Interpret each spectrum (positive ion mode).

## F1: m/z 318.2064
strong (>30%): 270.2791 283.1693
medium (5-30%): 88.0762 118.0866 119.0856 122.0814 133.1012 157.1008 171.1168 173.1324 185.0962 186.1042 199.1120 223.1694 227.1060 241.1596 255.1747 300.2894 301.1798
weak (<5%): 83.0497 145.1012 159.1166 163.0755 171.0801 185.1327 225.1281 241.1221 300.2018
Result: Ion formula C19H28NO3+; adduct and structure open. Estimated probability 1.00. Elutes at 9.7 min.
Assigned peaks: 301.1798: C19H25O3+ loss of NH3; 283.1693: C19H23O2+ loss of H2O + NH3; 255.1747: C18H23O+ loss of CH5NO2; 241.1596: C17H21O+ loss of C2H7NO2; 241.1221: C16H17O2+ loss of C3H11NO; 225.1281: C16H17O+ loss of C3H11NO2; 223.1694: C14H23O2+ loss of C5H5NO; 199.1120: C14H15O+ loss of C5H13NO2; 185.1327: C14H17+ loss of C5H11NO3; 185.0962: C13H13O+ loss of C6H15NO2; 173.1324: C13H17+ loss of C6H11NO3; 171.1168: C13H15+ loss of C6H13NO3; 171.0801: C12H11O+ loss of C7H17NO2; 163.0755: C10H11O2+ loss of C9H17NO; 159.1166: C12H15+ loss of C7H13NO3; 119.0856: C9H11+ loss of C10H17NO3; 83.0497: C5H7O+

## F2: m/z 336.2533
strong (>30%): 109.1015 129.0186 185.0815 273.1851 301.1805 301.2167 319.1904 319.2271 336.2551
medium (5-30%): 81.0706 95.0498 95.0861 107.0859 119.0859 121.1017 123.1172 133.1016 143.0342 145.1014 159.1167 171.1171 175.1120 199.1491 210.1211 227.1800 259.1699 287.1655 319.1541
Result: Likely formula C20H30O3 ([M+NH4]+, ion C20H34NO3+). Estimated probability 0.91. Elutes at 9.7 min.
Assigned peaks: 336.2551: C20H34NO3+ precursor; 319.2271: C20H31O3+ loss of NH3; 301.2167: C20H29O2+ loss of H2O + NH3; 273.1851: C18H25O2+ loss of C2H9NO; 259.1699: C17H23O2+ loss of C3H11NO; 227.1800: C17H23+ loss of C3H11NO3; 175.1120: C12H15O+ loss of C8H19NO2; 171.1171: C13H15+ loss of C7H19NO3; 159.1167: C12H15+ loss of C8H19NO3; 123.1172: C9H15+; 121.1017: C9H13+; 119.0859: C9H11+; 109.1015: C8H13+; 107.0859: C8H11+; 95.0861: C7H11+; 95.0498: C6H7O+; 81.0706: C6H9+

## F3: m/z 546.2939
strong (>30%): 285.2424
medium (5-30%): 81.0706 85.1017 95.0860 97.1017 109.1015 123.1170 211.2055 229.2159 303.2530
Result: Tentatively the lipid SQMG 14:0 (C23H44O11S, [M+NH4]+). Estimated probability 0.65. Elutes at 9.7 min.
Assigned peaks: 303.2530: C17H35O4+; 285.2424: C17H33O3+; 211.2055: C14H27O+; 123.1170: C9H15+; 109.1015: C8H13+; 97.1017: C7H13+; 95.0860: C7H11+; 85.1017: C6H13+; 81.0706: C6H9+

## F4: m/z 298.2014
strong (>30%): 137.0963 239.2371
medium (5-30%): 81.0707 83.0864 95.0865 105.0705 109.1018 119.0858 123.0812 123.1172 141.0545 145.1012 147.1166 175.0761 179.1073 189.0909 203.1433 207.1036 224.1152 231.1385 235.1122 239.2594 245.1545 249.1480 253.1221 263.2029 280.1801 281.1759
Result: Likely formula C16H24O4 ([M+NH4]+, ion C16H28NO4+). Estimated probability 0.86. Elutes at 9.8 min.
Assigned peaks: 281.1759: C16H25O4+ loss of NH3; 245.1545: C16H21O2+ loss of 2 H2O + NH3; 231.1385: C15H19O2+ loss of CH9NO2; 203.1433: C14H19O+ loss of C2H9NO3; 179.1073: C11H15O2+ loss of C5H13NO2; 147.1166: C11H15+ loss of C5H13NO4; 141.0545: C7H9O3+ loss of C9H19NO; 137.0963: C9H13O+ loss of C7H15NO3; 123.1172: C9H15+ loss of C7H13NO4; 123.0812: C8H11O+ loss of C8H17NO3; 119.0858: C9H11+ loss of C7H17NO4; 109.1018: C8H13+ loss of C8H15NO4; 105.0705: C8H9+ loss of C8H19NO4; 95.0865: C7H11+; 83.0864: C6H11+; 81.0707: C6H9+

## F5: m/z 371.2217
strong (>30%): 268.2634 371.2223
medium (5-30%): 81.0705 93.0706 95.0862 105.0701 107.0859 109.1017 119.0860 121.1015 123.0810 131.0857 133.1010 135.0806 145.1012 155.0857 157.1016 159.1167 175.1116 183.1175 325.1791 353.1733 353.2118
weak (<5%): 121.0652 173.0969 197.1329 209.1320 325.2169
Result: Ion formula C23H31O4+; adduct and structure open. Elutes at 9.8 min.

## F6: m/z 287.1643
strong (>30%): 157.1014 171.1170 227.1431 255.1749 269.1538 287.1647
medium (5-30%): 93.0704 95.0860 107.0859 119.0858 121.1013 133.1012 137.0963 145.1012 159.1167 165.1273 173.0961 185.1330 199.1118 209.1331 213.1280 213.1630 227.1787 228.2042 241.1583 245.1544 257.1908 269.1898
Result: Ion formula C18H23O3+; adduct and structure open. Estimated probability 0.99. Elutes at 9.8 min.
Assigned peaks: 287.1647: C18H23O3+ precursor; 269.1538: C18H21O2+ loss of H2O; 245.1544: C16H21O2+ loss of C2H2O; 227.1431: C16H19O+ loss of C2H4O2; 213.1280: C15H17O+ loss of C3H6O2; 209.1331: C16H17+ loss of C2H6O3; 199.1118: C14H15O+ loss of C4H8O2; 185.1330: C14H17+ loss of C4H6O3; 171.1170: C13H15+ loss of C5H8O3; 165.1273: C11H17O+ loss of C7H6O2; 159.1167: C12H15+ loss of C6H8O3; 137.0963: C9H13O+ loss of C9H10O2; 121.1013: C9H13+ loss of C9H10O3; 119.0858: C9H11+ loss of C9H12O3; 107.0859: C8H11+ loss of C10H12O3; 95.0860: C7H11+ loss of C11H12O3; 93.0704: C7H9+ loss of C11H14O3

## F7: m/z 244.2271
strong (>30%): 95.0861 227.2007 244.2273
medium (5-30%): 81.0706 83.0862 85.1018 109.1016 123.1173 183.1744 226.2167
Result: [M+H]+ of C14H29NO2; a weak lead is N-lauroylethanolamine, CCCCCCCCCCCC(=O)NCCO or something close to it. Likely class: Organonitrogen compounds. Estimated probability 0.52. Elutes at 9.8 min.
Chance of each structure for C14H29NO2 [M+H]+: N-lauroylethanolamine, CCCCCCCCCCCC(=O)NCCO (0.52); N-(3-hydroxypropyl)undecanamide, CCCCCCCCCCC(=O)NCCCO (0.11); 2-aminoethyl dodecanoate, CCCCCCCCCCCC(=O)OCCN (0.05); other (0.32)
Assigned peaks: 244.2273: C14H30NO2+ precursor; 227.2007: C14H27O2+ loss of NH3; 226.2167: C14H28NO+ loss of H2O; 183.1744: C12H23O+ loss of C2H7NO; 123.1173: C9H15+ loss of C5H15NO2; 109.1016: C8H13+ loss of C6H17NO2; 95.0861: C7H11+ loss of C7H19NO2; 85.1018: C6H13+ loss of C8H17NO2; 83.0862: C6H11+ loss of C8H19NO2; 81.0706: C6H9+ loss of C8H21NO2

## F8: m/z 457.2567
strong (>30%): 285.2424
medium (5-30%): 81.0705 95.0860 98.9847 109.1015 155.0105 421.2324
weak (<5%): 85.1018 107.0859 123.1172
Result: Likely the lipid LPG 14:0 (C20H41O9P, [M+H]+). Estimated probability 0.86. Elutes at 9.8 min.
Assigned peaks: 285.2424: C17H33O3+ loss of C3H9O6P; 155.0105: C3H8O5P+; 123.1172: C9H15+; 109.1015: C8H13+; 107.0859: C8H11+; 98.9847: H4O4P+; 95.0860: C7H11+; 85.1018: C6H13+; 81.0705: C6H9+

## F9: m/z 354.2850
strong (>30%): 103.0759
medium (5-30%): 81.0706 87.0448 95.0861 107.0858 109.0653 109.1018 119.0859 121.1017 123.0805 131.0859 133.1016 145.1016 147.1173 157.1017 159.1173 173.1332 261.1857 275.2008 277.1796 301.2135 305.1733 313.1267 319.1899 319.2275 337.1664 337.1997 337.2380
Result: Ion formula probably C17H40NO6+. The call may need more than this one scan. Estimated probability 0.60. Elutes at 9.8 min.
Chance of each structure for C17H36O6 [M+NH4]+: CCCCOCCOCCOCOCCOCCOCCCC (0.26); CC(C)COCCOCCOCOCCOCCOCC(C)C (0.07); other (0.67)
Assigned peaks: 173.1332: C13H17+ loss of C4H23NO6; 159.1173: C12H15+ loss of C5H25NO6; 147.1173: C11H15+; 131.0859: C10H11+; 123.0805: C8H11O+; 121.1017: C9H13+; 119.0859: C9H11+; 109.1018: C8H13+; 109.0653: C7H9O+; 107.0858: C8H11+; 103.0759: C5H11O2+; 95.0861: C7H11+; 87.0448: C4H7O2+; 81.0706: C6H9+

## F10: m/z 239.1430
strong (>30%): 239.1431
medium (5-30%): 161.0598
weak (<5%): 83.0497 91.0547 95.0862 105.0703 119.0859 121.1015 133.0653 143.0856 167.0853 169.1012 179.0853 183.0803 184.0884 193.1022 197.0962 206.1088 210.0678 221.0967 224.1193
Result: Ion formula probably C17H19O+. A better scan would help confirm this. Elutes at 9.9 min.

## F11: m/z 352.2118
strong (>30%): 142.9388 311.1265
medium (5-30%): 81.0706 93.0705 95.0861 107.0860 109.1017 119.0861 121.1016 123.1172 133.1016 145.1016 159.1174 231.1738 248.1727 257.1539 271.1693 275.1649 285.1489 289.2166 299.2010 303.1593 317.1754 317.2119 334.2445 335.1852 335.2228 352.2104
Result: Ion formula C19H30NO5+; adduct and structure open. A better scan would help confirm this. Some main peaks are unassigned, so the spectrum may be mixed. Elutes at 9.9 min.

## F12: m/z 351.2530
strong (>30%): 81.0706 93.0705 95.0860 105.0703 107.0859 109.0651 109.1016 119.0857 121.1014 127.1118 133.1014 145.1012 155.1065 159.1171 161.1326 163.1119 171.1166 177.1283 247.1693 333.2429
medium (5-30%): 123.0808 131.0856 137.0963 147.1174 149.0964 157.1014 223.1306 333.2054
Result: Likely formula C21H34O4 ([M+H]+, ion C21H35O4+). Estimated probability 0.85. Elutes at 9.9 min.
Assigned peaks: 333.2429: C21H33O3+ loss of H2O; 247.1693: C16H23O2+ loss of C5H12O2; 177.1283: C12H17O+ loss of C9H18O3; 171.1166: C13H15+ loss of C8H20O4; 163.1119: C11H15O+ loss of C10H20O3; 161.1326: C12H17+ loss of C9H18O4; 159.1171: C12H15+ loss of C9H20O4; 155.1065: C9H15O2+ loss of C12H20O2; 149.0964: C10H13O+; 147.1174: C11H15+; 137.0963: C9H13O+; 131.0856: C10H11+; 127.1118: C8H15O+; 123.0808: C8H11O+; 121.1014: C9H13+; 119.0857: C9H11+; 109.1016: C8H13+; 109.0651: C7H9O+; 107.0859: C8H11+; 105.0703: C8H9+; 95.0860: C7H11+; 93.0705: C7H9+; 81.0706: C6H9+

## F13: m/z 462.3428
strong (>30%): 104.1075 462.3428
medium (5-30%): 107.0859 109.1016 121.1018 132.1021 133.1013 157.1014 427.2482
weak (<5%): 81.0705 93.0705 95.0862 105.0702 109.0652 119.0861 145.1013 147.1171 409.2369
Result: [M+H]+ of C24H47NO7; a weak lead is LDGCC 14:0, CCCCCCCCCCCCCC(=O)OCC(O)COC(OCC[N+](C)(C)C)C(=O)[O-] or something close to it. Estimated probability 0.64. Elutes at 9.9 min.
Chance of each structure for C24H47NO7 [M+H]+: LDGCC 14:0, CCCCCCCCCCCCCC(=O)OCC(O)COC(OCC[N+](C)(C)C)C(=O)[O-] (0.43); other (0.57)
Assigned peaks: 462.3428: C24H48NO7+ precursor; 147.1171: C11H15+; 132.1021: C6H14NO2+; 121.1018: C9H13+; 119.0861: C9H11+; 109.1016: C8H13+; 109.0652: C7H9O+; 107.0859: C8H11+; 105.0702: C8H9+; 104.1075: C5H14NO+; 95.0862: C7H11+; 93.0705: C7H9+; 81.0705: C6H9+

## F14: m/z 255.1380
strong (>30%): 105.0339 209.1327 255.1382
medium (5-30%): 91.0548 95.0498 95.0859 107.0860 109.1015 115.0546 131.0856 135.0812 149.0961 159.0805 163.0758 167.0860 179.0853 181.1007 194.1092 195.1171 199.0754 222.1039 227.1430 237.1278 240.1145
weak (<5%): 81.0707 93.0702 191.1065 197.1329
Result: Likely formula C17H18O2 ([M+H]+, ion C17H19O2+). Estimated probability 0.85. Elutes at 9.9 min.
Assigned peaks: 255.1382: C17H19O2+ precursor; 237.1278: C17H17O+ loss of H2O; 227.1430: C16H19O+ loss of CO; 222.1039: C16H14O+•; 209.1327: C16H17+ loss of CH2O2; 199.0754: C13H11O2+ loss of C4H8; 197.1329: C15H17+ loss of C2H2O2; 195.1171: C15H15+ loss of C2H4O2; 194.1092: C15H14+•; 191.1065: C12H15O2+ loss of C5H4; 179.0853: C14H11+ loss of C3H8O2; 167.0860: C13H11+ loss of C4H8O2; 163.0758: C10H11O2+ loss of C7H8; 159.0805: C11H11O+ loss of C6H8O; 149.0961: C10H13O+ loss of C7H6O; 135.0812: C9H11O+ loss of C8H8O; 131.0856: C10H11+ loss of C7H8O2; 115.0546: C9H7+ loss of C8H12O2; 109.1015: C8H13+ loss of C9H6O2; 107.0860: C8H11+ loss of C9H8O2; 105.0339: C7H5O+ loss of C10H14O; 95.0859: C7H11+ loss of C10H8O2; 95.0498: C6H7O+ loss of C11H12O; 93.0702: C7H9+ loss of C10H10O2; 91.0548: C7H7+ loss of C10H12O2; 81.0707: C6H9+ loss of C11H10O2

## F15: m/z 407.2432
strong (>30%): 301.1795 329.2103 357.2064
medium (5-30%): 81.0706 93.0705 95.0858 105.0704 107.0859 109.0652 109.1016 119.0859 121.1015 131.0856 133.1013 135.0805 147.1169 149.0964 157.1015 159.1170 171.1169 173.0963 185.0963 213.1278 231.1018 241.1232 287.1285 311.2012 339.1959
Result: Likely formula C23H34O6 ([M+H]+, ion C23H35O6+). Estimated probability 0.90. Elutes at 9.9 min.
Assigned peaks: 357.2064: C22H29O4+ loss of CH6O2; 339.1959: C22H27O3+ loss of CH8O3; 311.2012: C21H27O2+ loss of C2H8O4; 231.1018: C14H15O3+ loss of C9H20O3; 213.1278: C15H17O+ loss of C8H18O5; 185.0963: C13H13O+; 171.1169: C13H15+; 159.1170: C12H15+; 149.0964: C10H13O+; 147.1169: C11H15+; 135.0805: C9H11O+; 131.0856: C10H11+; 121.1015: C9H13+; 119.0859: C9H11+; 109.1016: C8H13+; 109.0652: C7H9O+; 107.0859: C8H11+; 105.0704: C8H9+; 95.0858: C7H11+; 93.0705: C7H9+; 81.0706: C6H9+

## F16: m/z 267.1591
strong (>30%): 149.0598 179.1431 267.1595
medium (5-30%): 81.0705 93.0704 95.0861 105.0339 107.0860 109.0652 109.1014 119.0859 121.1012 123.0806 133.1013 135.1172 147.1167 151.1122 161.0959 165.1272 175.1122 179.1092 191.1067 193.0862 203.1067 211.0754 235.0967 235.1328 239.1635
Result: [M+H]+ of C15H22O4; a weak lead is 2-(2-butoxyethoxy)ethyl benzoate, CCCCOCCOCCOC(=O)c1ccccc1 or something close to it. Likely class: Benzene and substituted derivatives. Estimated probability 0.50. Elutes at 10.0 min.
Chance of each structure for C15H22O4 [M+H]+: 2-(2-butoxyethoxy)ethyl benzoate, CCCCOCCOCCOC(=O)c1ccccc1 (0.26); other (0.74)
Assigned peaks: 267.1595: C15H23O4+ precursor; 235.1328: C14H19O3+ loss of CH4O; 203.1067: C13H15O2+ loss of C2H8O2; 193.0862: C11H13O3+ loss of C4H10O; 191.1067: C12H15O2+ loss of C3H8O2; 179.1431: C12H19O+ loss of C3H4O3; 175.1122: C12H15O+ loss of C3H8O3; 165.1272: C11H17O+ loss of C4H6O3; 161.0959: C11H13O+ loss of C4H10O3; 151.1122: C10H15O+ loss of C5H8O3; 149.0598: C9H9O2+ loss of C6H14O2; 147.1167: C11H15+ loss of C4H8O4; 135.1172: C10H15+ loss of C5H8O4; 123.0806: C8H11O+ loss of C7H12O3; 121.1012: C9H13+ loss of C6H10O4; 119.0859: C9H11+ loss of C6H12O4; 109.1014: C8H13+ loss of C7H10O4; 109.0652: C7H9O+ loss of C8H14O3; 107.0860: C8H11+ loss of C7H12O4; 105.0339: C7H5O+ loss of C8H18O3; 95.0861: C7H11+ loss of C8H12O4; 93.0704: C7H9+ loss of C8H14O4; 81.0705: C6H9+ loss of C9H14O4

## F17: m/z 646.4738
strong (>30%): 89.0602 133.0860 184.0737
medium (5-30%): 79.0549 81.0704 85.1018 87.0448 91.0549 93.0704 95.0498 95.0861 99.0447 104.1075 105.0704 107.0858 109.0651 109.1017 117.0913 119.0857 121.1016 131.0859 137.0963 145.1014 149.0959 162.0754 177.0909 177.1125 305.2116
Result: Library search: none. Formula: undetermined. By mass alone: 137.0963 C9H13O+, 131.0859 C10H11+, 121.1016 C9H13+, 119.0857 C9H11+, 117.0913 C6H13O2+, 109.1017 C8H13+, 109.0651 C7H9O+, 107.0858 C8H11+, 105.0704 C8H9+, 104.1075 C5H14NO+, 99.0447 C5H7O2+, 95.0861 C7H11+, 95.0498 C6H7O+, 93.0704 C7H9+, 91.0549 C7H7+, 89.0602 C4H9O2+, 87.0448 C4H7O2+, 85.1018 C6H13+, 81.0704 C6H9+, 79.0549 C6H7+. Elutes at 10.0 min.

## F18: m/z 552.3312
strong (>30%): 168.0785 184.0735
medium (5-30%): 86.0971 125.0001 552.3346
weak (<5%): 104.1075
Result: Tentatively the lipid PC 18:1;O (C26H50NO9P, [M+H]+). Estimated probability 0.69. Elutes at 10.0 min.
Assigned peaks: 552.3346: C26H51NO9P+ precursor; 184.0735: C5H15NO4P+; 168.0785: C5H15NO3P+; 125.0001: C2H6O4P+; 104.1075: C5H14NO+; 86.0971: C5H12N+

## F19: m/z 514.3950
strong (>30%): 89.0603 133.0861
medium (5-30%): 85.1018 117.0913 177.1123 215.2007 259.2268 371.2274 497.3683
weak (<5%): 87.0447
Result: [M+NH4]+ of C25H52O9; best candidate, uncertain: CCCCCCCCCOCCOCCOCCOCCOCCOCCOCCOCCO. Likely class: Organooxygen compounds. Estimated probability 0.65. Elutes at 10.0 min.
Chance of each structure for C25H52O9 [M+NH4]+: CCCCCCCCCOCCOCCOCCOCCOCCOCCOCCOCCO (0.65); other (0.35)
Assigned peaks: 259.2268: C15H31O3+; 215.2007: C13H27O2+; 177.1123: C8H17O4+; 117.0913: C6H13O2+; 89.0603: C4H9O2+; 87.0447: C4H7O2+; 85.1018: C6H13+

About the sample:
Source given for the study: environmental samples
Mass spectrometer: Q Exactive
Preparation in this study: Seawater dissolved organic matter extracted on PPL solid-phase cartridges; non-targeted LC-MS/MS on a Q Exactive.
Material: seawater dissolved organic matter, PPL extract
Extract: PPL solid-phase extraction
Setting: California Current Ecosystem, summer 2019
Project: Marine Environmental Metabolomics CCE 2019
